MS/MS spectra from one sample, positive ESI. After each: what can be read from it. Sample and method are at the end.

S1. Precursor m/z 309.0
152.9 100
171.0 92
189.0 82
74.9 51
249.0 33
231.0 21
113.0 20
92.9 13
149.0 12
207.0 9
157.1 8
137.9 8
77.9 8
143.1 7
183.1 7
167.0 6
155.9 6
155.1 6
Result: Reads as inorganic or metal-containing ion. RT = 3.4 min

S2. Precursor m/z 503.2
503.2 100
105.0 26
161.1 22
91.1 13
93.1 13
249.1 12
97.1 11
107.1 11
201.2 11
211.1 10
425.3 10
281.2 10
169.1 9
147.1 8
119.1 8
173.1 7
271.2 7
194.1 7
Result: Tentative composition C29H36NaO6+. A better scan would help confirm this. RT = 4.3 min

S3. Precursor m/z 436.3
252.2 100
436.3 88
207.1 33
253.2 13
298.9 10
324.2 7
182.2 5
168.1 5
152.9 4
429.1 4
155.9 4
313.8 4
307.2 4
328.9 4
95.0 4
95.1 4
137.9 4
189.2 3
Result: C23H43NNaO5+; most likely C23H43NO5 as [M+Na]+. No structure assigned. This ion alone may not settle the call. RT = 4.9 min

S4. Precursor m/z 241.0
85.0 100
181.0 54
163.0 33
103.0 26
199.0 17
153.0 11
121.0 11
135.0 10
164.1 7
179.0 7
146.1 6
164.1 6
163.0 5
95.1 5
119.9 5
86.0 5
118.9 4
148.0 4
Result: Reads as inorganic or metal-containing ion. A better scan would help confirm this. RT = 2.5 min

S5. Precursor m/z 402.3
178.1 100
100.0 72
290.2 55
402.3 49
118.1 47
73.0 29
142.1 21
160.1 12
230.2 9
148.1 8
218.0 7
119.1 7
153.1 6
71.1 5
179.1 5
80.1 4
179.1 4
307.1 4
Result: [M+H]+ of C22H43NO5; best candidate, uncertain: CCCCC(CC)COC(=O)CCN(O)CCC(=O)OCC(CC)CCCC. RT = 4.7 min.
Structure candidates for C22H43NO5 [M+H]+, most likely first: CCCCC(CC)COC(=O)CCN(O)CCC(=O)OCC(CC)CCCC (0.65); none of these (0.35)

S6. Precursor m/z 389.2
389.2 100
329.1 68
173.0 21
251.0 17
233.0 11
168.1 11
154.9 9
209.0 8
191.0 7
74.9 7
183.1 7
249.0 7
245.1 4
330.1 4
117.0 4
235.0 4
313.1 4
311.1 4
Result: Tentative composition C19H26NaO7+. RT = 2.8 min

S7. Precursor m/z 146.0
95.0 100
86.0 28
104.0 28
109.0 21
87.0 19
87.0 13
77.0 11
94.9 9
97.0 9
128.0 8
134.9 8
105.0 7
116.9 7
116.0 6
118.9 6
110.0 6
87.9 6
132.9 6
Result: Reads as inorganic or metal-containing ion. A better scan would help confirm this. RT = 3.9 min

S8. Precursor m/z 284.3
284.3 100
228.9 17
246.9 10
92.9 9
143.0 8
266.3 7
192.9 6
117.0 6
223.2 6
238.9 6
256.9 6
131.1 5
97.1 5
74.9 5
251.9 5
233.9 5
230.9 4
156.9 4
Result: Tentative composition C18H38NO+. RT = 5.3 min

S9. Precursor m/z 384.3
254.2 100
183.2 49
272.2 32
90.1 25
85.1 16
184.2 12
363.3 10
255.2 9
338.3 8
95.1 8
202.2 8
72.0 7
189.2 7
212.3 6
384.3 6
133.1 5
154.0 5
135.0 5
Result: C23H46NO3+; most likely C23H45NO3 as [M+H]+. No structure assigned. RT = 4.9 min

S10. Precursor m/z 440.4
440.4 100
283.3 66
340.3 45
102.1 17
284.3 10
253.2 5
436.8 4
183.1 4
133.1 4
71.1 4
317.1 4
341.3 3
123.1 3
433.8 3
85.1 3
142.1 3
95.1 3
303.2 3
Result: C27H54NO3+; most likely C27H53NO3 as [M+H]+. No structure assigned. Likely class: Fatty Acyls. RT = 4.1 min.
Structure candidates for C27H53NO3 [M+H]+, most likely first: CCCCCCCCCCCCCCCC(=O)OCCN1C(C)(C)CC(O)CC1(C)C (in silico) (0.21); none of these (0.79)

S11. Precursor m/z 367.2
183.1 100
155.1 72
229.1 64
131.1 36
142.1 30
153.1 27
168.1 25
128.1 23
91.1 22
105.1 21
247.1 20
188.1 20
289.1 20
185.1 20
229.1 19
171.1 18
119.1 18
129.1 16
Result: C19H27O7+; most likely C19H26O7 as [M+H]+. No structure assigned. Likely class: Prenol lipids. RT = 2.8 min

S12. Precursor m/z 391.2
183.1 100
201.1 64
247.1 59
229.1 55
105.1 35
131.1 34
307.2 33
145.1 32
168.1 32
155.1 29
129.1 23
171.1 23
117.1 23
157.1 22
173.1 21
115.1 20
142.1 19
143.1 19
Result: C22H31O6+; most likely C22H30O6 as [M+H]+. No structure assigned. Likely class: Prenol lipids. RT = 3.7 min

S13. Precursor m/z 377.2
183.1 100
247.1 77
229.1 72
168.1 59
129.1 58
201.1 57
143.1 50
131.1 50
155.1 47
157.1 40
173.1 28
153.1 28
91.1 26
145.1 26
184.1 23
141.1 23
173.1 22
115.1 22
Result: C21H29O6+; most likely C21H28O6 as [M+H]+. No structure assigned. Likely class: Prenol lipids. RT = 3.5 min

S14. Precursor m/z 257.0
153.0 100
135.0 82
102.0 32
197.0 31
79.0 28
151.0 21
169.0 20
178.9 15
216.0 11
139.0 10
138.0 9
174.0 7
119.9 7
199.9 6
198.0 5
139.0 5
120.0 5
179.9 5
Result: Reads as inorganic or metal-containing ion. RT = 2.5 min

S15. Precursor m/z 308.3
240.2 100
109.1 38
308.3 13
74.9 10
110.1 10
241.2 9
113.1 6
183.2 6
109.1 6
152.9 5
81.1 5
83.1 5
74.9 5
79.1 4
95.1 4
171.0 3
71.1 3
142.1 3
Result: C18H34N3O+; most likely C18H33N3O as [M+H]+. No structure assigned. Likely class: Fatty Acyls. RT = 4.0 min.
Structure candidates for C18H33N3O [M+H]+, most likely first: CCCCCCCCCCCC(=O)NCCCn1cccn1 (in silico) (0.16); none of these (0.84)

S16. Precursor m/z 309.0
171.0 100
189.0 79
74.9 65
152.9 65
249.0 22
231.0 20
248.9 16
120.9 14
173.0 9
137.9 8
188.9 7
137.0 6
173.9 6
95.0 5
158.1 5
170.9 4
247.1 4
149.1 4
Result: Reads as inorganic or metal-containing ion. RT = 2.6 min

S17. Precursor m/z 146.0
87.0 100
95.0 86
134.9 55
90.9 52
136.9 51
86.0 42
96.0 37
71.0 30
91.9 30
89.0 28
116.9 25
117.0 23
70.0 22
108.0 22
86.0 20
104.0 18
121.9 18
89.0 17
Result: Reads as inorganic or metal-containing ion. A better scan would help confirm this. RT = 3.3 min

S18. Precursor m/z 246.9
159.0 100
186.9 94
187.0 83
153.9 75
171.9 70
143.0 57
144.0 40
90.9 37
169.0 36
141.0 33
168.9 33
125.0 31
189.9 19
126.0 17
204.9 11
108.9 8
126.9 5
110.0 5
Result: Reads as inorganic or metal-containing ion. A better scan would help confirm this. RT = 2.4 min

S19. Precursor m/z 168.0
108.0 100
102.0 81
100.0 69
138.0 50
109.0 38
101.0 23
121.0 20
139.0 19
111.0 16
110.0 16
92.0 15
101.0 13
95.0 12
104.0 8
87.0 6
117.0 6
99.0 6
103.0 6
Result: Probably not a sample metabolite as such: magnesium adduct ion, MgC5H8N2OS+. RT = 2.5 min

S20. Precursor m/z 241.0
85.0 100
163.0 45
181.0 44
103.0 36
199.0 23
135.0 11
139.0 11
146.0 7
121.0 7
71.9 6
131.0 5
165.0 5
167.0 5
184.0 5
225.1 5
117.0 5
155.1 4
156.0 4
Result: Reads as inorganic or metal-containing ion. RT = 2.9 min

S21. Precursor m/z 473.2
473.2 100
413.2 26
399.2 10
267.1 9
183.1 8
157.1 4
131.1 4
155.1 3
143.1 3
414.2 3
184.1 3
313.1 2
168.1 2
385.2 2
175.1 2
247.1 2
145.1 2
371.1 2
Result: Tentative composition C24H34NaO8+. RT = 3.7 min

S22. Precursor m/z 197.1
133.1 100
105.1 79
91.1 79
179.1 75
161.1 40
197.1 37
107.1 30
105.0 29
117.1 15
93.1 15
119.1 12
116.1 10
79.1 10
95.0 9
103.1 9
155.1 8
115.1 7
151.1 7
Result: Tentative composition C9H18NaO3+. RT = 2.4 min

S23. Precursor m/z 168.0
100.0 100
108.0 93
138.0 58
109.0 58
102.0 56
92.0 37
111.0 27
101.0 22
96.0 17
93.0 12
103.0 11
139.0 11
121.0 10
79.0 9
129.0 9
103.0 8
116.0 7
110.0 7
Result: Probably not a sample metabolite as such: magnesium adduct ion, MgC5H8N2OS+. RT = 3.0 min

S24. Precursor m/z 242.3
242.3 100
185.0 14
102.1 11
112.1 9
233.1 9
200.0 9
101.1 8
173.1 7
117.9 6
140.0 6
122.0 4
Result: Tentative composition C16H36N+. RT = 3.8 min

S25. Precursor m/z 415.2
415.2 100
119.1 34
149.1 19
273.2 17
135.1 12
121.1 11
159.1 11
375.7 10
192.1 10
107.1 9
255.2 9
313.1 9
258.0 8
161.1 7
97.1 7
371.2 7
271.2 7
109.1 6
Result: C22H32NaO6+; most likely C22H32O6 as [M+Na]+. No structure assigned. A better scan would help confirm this. RT = 3.8 min.
Structure candidates for C22H32O6 [M+Na]+, most likely first: C=C1C(=O)OC2CC(C)=C(C(C)CCCOC(C)=O)C(OC(=O)C(C)CC)C12 (in silico) (0.06); C=C1C(=O)OC2CC(C)=C(C(C)CCCOC(C)=O)C(OC(=O)CC(C)C)C12 (in silico) (0.05); none of these (0.89)

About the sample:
Mass spectrometer: Maxis II HD Bruker q-TOF
Preparation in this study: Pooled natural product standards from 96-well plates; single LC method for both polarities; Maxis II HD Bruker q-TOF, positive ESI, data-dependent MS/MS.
Run type: standard
Data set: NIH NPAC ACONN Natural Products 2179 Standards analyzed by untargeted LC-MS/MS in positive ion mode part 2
